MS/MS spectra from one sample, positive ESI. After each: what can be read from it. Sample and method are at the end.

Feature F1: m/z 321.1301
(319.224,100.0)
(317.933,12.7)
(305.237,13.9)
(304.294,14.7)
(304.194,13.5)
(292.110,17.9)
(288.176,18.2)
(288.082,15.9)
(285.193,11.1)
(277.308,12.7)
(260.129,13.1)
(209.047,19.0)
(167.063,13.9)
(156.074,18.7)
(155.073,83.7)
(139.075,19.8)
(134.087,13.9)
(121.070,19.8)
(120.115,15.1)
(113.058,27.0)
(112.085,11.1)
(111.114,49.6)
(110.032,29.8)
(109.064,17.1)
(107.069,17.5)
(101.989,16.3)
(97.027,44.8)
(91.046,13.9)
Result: Low-mass fragments fit 120.115 C4H14N3O+, 107.069 C4H11O3+. Formula: undetermined. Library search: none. RT 22.1 min.

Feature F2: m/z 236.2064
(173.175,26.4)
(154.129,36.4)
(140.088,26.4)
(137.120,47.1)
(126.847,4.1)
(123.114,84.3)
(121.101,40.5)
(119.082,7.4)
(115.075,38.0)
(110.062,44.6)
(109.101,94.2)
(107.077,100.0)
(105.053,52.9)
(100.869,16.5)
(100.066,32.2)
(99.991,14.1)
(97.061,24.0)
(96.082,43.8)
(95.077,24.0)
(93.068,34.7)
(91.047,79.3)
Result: Low-mass fragments fit 173.175 C8H21N4+. Formula: undetermined. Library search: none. RT 21.9 min.

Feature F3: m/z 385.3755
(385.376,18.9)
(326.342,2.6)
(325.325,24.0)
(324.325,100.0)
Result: Tentative composition C23H49N2O2+. A better scan would help confirm this. RT 22.3 min.
Peak formulas, by exact mass: 385.376: C23H49N2O2+ (precursor); 325.325: C20H41N2O+ loss of C3H8O; 324.325: C21H42NO+ loss of C2H7NO
Chance of each structure for C23H48N2O2 [M+H]+: 26% N,N-dimethyl-3-(octadecanoylamino)propan-1-amine oxide, CCCCCCCCCCCCCCCCCC(=O)NCCC[N+](C)(C)[O-]; 74% something else

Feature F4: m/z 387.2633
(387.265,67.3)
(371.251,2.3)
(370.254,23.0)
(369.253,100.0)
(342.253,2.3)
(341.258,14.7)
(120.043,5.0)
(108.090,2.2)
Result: Losses from the precursor: H2O to 369.253, CH2O2 to 341.258. Candidate ion formulas, none certain: C18H35N4O5+ (score 0.22, explains 75%). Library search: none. RT 21.6 min.

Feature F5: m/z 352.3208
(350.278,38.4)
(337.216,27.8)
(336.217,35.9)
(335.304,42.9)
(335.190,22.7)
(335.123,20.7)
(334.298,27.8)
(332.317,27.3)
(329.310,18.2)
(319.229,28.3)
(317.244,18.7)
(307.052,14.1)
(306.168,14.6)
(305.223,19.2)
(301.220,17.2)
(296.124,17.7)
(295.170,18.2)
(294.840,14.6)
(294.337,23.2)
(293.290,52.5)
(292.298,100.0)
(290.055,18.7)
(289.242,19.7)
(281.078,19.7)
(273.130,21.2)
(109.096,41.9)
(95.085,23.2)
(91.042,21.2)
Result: Tentative composition C22H42NO2+. A better scan would help confirm this. Much of the strong signal is not assigned to this ion. RT 22.0 min.

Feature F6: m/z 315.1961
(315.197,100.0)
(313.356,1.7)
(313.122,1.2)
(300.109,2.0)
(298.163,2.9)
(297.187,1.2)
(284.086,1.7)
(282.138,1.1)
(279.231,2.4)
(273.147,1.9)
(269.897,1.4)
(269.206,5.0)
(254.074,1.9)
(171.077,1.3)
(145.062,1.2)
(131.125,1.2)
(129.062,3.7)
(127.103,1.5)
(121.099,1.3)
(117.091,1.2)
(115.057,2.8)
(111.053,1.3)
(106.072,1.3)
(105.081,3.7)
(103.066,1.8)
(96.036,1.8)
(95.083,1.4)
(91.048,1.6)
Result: Tentative composition C20H27O3+. A better scan would help confirm this. RT 22.0 min.

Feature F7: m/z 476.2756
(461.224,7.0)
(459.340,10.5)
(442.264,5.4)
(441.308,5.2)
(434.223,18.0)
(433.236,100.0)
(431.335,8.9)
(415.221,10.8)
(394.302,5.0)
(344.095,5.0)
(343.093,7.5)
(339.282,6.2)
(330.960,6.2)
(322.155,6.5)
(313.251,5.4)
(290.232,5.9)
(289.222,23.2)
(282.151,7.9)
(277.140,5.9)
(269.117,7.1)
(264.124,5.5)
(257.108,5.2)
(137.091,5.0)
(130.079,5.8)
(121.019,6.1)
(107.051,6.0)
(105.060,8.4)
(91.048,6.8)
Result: Likely the lipid LPE 16:0 (C21H44NO7P, [M+Na]+). RT 22.2 min.
Peak formulas, by exact mass: 433.236: C19H39NaO7P+ loss of C2H5N; 415.221: C19H37NaO6P+ loss of C2H7NO; 290.232: C15H32NO4+; 269.117: C10H22O6P+

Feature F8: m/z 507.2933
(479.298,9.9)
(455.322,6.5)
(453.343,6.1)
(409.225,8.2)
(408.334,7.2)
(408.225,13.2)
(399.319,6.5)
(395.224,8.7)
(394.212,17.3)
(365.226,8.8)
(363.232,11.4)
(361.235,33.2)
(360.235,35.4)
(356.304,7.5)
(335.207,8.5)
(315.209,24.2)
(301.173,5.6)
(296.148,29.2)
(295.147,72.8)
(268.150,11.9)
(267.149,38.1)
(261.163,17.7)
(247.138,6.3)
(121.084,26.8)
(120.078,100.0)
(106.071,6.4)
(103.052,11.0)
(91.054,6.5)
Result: Losses from the precursor: C6H10O4 to 361.235. Low-mass fragments fit 121.084 C5H13O3+. Formula: undetermined. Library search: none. RT 21.6 min.

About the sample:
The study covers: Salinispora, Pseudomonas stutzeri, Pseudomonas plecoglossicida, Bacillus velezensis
Mass spectrometer: micrOTOF-Q II
Preparation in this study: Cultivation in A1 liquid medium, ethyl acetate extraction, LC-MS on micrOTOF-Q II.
Run details: material: culture extract; extract: ethyl acetate; medium: A1 liquid medium
Title: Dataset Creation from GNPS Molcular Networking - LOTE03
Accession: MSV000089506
